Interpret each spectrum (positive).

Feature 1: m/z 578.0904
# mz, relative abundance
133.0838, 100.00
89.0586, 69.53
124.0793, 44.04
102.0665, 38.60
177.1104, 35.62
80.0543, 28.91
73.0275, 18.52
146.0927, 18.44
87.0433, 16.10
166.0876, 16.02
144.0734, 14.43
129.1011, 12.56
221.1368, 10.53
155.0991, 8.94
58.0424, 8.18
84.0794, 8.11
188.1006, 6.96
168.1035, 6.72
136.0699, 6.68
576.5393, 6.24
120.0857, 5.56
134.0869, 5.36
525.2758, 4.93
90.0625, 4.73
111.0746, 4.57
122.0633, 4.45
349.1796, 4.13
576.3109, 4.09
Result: Low-mass fragments fit 89.0586 C4H9O2+, 87.0433 C4H7O2+, 84.0794 C5H10N+, 73.0275 C3H5O2+. It comes off at 4.5 min.

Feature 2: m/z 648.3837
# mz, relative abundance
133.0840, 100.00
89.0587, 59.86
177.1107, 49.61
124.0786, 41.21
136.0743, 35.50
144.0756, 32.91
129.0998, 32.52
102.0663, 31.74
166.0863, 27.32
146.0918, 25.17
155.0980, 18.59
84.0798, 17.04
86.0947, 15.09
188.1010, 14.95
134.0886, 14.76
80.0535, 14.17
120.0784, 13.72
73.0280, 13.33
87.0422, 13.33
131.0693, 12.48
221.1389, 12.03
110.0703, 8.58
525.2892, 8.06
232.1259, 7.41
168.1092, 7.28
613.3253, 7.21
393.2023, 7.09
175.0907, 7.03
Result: Low-mass fragments fit 144.0756 C5H10N3O2+, 133.0840 C6H13O3+, 131.0693 C6H11O3+, 110.0703 C5H8N3+, 89.0587 C4H9O2+, 84.0798 C5H10N+, 73.0280 C3H5O2+. It comes off at 4.6 min.

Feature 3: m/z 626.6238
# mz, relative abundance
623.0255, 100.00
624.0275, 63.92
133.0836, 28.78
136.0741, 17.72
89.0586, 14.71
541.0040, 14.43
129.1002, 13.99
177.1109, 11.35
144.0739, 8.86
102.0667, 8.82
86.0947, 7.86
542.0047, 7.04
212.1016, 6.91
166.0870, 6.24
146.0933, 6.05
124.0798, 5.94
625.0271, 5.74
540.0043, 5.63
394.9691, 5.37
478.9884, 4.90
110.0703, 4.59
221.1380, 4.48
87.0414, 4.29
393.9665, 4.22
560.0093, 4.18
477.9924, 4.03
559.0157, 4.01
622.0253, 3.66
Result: Low-mass fragments fit 89.0586 C4H9O2+. It comes off at 4.6 min.

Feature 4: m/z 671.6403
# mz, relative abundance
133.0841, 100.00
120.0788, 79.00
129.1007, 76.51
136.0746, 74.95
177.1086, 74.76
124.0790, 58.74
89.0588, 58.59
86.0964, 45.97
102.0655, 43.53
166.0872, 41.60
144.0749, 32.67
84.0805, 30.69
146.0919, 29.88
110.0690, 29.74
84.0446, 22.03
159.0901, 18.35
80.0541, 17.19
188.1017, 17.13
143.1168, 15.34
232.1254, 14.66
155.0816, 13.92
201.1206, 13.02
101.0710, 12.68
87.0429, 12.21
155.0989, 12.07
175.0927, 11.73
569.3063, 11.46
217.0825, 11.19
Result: Low-mass fragments fit 159.0901 C10H11N2+, 144.0749 C5H10N3O2+, 133.0841 C6H13O3+, 89.0588 C4H9O2+, 87.0429 C4H7O2+. It comes off at 4.6 min.

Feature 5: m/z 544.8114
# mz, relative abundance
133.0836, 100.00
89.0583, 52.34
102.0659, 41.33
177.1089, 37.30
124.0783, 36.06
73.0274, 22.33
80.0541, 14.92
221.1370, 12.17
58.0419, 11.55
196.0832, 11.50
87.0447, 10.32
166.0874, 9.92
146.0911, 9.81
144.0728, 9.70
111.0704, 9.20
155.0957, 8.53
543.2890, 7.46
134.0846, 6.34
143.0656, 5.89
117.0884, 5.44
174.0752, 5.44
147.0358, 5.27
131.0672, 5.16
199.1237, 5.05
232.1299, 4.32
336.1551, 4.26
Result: Low-mass fragments fit 174.0752 C8H8N5+, 146.0911 C5H12N3O2+, 89.0583 C4H9O2+, 73.0274 C3H5O2+. It comes off at 4.5 min.

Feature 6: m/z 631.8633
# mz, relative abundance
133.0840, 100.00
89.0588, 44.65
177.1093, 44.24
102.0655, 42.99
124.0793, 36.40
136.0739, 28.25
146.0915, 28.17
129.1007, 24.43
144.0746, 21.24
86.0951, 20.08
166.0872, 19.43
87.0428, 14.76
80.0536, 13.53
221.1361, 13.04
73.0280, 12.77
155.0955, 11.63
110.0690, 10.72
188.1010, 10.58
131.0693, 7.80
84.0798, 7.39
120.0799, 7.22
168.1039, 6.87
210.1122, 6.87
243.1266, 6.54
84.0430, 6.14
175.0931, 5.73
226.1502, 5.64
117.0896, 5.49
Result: Low-mass fragments fit 131.0693 C6H11O3+, 117.0896 C6H13O2+, 102.0655 C3H8N3O+, 89.0588 C4H9O2+, 87.0428 C4H7O2+, 86.0951 C5H12N+, 84.0798 C5H10N+, 73.0280 C3H5O2+. It comes off at 4.6 min.

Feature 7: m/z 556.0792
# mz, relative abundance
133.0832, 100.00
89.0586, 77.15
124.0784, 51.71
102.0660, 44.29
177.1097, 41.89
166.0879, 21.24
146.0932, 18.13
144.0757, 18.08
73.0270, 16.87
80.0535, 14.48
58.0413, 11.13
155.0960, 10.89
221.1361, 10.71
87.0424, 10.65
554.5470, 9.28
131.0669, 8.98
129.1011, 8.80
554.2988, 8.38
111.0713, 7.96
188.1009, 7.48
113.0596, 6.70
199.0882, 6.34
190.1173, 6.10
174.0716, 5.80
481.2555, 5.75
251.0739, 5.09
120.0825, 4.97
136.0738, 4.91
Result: Low-mass fragments fit 89.0586 C4H9O2+. It comes off at 4.5 min.

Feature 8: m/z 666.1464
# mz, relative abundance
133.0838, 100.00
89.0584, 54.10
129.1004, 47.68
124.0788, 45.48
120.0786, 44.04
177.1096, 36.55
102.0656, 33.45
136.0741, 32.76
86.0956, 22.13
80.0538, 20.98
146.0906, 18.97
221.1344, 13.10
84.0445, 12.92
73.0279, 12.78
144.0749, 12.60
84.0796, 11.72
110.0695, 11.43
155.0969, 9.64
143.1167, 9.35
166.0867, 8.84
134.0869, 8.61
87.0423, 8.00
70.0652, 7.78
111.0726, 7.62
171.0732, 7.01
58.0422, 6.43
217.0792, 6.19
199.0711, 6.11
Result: Low-mass fragments fit 146.0906 C5H12N3O2+, 144.0749 C5H10N3O2+, 143.1167 C7H15N2O+, 89.0584 C4H9O2+, 86.0956 C5H12N+, 84.0796 C5H10N+, 73.0279 C3H5O2+. It comes off at 4.6 min.

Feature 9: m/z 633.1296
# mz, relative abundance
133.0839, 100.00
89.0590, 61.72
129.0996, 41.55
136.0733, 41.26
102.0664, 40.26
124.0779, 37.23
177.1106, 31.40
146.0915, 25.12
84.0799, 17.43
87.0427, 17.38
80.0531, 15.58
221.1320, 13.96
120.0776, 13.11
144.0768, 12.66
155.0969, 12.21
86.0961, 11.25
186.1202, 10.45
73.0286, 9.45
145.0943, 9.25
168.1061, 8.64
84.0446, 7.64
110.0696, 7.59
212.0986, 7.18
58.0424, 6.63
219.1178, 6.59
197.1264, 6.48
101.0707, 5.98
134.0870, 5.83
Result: Low-mass fragments fit 89.0590 C4H9O2+, 87.0427 C4H7O2+, 84.0799 C5H10N+. It comes off at 4.6 min.

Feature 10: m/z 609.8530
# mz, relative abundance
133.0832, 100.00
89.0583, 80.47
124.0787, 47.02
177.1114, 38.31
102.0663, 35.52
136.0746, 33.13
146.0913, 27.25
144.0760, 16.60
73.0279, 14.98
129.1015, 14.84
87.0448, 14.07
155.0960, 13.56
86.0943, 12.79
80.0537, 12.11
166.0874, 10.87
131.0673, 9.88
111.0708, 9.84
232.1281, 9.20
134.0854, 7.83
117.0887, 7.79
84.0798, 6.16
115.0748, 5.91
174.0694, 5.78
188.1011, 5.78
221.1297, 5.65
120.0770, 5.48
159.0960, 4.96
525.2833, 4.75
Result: Low-mass fragments fit 89.0583 C4H9O2+, 84.0798 C5H10N+, 73.0279 C3H5O2+. It comes off at 4.6 min.

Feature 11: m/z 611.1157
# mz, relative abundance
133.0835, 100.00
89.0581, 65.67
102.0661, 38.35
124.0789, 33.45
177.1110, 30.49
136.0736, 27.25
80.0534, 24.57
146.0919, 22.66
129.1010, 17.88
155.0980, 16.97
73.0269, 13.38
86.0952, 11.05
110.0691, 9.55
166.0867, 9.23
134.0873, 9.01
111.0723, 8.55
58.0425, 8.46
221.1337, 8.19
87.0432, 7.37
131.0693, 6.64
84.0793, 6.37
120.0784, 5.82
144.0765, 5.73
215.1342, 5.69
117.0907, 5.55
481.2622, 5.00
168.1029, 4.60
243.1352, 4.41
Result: Low-mass fragments fit 131.0693 C6H11O3+, 87.0432 C4H7O2+, 86.0952 C5H12N+. It comes off at 4.6 min.

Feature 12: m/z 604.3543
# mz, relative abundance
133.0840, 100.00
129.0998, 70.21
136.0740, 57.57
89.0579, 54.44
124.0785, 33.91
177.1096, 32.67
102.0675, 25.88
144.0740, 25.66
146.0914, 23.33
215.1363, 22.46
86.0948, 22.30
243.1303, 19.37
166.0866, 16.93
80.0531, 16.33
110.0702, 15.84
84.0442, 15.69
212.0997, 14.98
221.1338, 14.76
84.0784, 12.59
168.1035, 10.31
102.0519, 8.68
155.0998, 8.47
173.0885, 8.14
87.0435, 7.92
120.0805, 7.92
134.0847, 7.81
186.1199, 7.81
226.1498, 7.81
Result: Low-mass fragments fit 133.0840 C6H13O3+, 110.0702 C5H8N3+, 87.0435 C4H7O2+. It comes off at 4.6 min.

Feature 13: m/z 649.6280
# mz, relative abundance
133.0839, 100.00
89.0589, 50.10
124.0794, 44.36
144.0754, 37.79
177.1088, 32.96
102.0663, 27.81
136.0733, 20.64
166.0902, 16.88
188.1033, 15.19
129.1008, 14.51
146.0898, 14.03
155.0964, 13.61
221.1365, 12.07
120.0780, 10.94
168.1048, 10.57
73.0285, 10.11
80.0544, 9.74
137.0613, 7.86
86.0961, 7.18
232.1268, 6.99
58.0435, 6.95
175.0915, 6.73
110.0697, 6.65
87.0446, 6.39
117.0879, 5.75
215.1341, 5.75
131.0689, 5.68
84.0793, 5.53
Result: Low-mass fragments fit 144.0754 C5H10N3O2+, 131.0689 C6H11O3+, 110.0697 C5H8N3+, 89.0589 C4H9O2+. It comes off at 4.6 min.

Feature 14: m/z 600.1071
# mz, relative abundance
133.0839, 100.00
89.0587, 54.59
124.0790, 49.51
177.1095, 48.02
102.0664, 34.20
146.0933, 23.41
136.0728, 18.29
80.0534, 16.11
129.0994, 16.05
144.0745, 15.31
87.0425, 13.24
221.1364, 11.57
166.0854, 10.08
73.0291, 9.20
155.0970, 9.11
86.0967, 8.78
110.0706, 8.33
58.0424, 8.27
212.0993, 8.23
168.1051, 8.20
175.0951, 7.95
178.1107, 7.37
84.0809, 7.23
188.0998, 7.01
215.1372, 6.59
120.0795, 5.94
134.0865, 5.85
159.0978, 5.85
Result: Low-mass fragments fit 89.0587 C4H9O2+. It comes off at 4.6 min.

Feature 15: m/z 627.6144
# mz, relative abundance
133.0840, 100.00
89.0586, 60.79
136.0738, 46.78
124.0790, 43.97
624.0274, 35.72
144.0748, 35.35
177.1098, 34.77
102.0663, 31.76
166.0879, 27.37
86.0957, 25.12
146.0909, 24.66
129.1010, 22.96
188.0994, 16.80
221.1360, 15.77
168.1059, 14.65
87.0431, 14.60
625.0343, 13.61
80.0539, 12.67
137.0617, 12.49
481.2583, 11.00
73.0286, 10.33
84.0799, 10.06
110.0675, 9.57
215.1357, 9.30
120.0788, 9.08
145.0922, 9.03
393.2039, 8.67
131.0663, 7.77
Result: Low-mass fragments fit 146.0909 C5H12N3O2+, 144.0748 C5H10N3O2+, 89.0586 C4H9O2+, 87.0431 C4H7O2+, 86.0957 C5H12N+, 84.0799 C5H10N+. It comes off at 4.6 min.

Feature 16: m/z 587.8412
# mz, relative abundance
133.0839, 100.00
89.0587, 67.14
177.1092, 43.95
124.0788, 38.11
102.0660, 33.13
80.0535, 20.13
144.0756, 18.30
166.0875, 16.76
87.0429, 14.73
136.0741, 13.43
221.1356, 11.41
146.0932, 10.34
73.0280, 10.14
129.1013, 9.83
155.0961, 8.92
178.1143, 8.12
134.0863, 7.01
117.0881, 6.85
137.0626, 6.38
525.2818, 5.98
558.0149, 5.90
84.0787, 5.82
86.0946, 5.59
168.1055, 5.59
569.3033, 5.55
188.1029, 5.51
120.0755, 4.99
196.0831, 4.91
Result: Low-mass fragments fit 144.0756 C5H10N3O2+, 89.0587 C4H9O2+, 87.0429 C4H7O2+, 73.0280 C3H5O2+. It comes off at 4.5 min.

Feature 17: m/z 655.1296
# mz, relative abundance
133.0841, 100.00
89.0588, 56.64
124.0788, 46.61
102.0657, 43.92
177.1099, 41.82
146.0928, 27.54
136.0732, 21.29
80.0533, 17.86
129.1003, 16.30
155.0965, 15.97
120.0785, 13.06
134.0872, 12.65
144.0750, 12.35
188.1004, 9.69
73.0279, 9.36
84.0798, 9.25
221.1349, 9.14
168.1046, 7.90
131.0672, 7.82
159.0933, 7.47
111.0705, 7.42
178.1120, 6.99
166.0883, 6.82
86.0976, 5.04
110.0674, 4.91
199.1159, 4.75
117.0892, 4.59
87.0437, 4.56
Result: Low-mass fragments fit 144.0750 C5H10N3O2+, 133.0841 C6H13O3+, 89.0588 C4H9O2+, 84.0798 C5H10N+, 73.0279 C3H5O2+. It comes off at 4.6 min.

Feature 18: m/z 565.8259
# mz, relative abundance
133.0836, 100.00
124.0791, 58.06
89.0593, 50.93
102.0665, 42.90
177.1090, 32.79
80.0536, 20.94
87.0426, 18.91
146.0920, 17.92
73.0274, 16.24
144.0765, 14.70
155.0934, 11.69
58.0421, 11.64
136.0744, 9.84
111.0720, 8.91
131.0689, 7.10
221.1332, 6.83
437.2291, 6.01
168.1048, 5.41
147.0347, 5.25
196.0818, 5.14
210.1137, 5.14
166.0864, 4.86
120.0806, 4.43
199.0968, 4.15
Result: Low-mass fragments fit 131.0689 C6H11O3+, 87.0426 C4H7O2+, 73.0274 C3H5O2+. It comes off at 4.5 min.

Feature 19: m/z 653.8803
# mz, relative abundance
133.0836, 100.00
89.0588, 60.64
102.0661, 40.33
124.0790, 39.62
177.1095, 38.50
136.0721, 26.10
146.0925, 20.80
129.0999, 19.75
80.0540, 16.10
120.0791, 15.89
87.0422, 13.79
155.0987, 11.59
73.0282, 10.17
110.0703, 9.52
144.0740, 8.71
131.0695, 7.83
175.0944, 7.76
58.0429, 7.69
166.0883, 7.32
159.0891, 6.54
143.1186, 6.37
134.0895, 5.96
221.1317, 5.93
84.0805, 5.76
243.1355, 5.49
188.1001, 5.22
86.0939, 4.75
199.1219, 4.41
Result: Low-mass fragments fit 110.0703 C5H8N3+, 89.0588 C4H9O2+. It comes off at 4.6 min.

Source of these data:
Species: Homo sapiens
Instrument: impact
Sample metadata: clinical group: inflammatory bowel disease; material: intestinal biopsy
Tags: IBD, Biopsy, GNPS, metabolomics
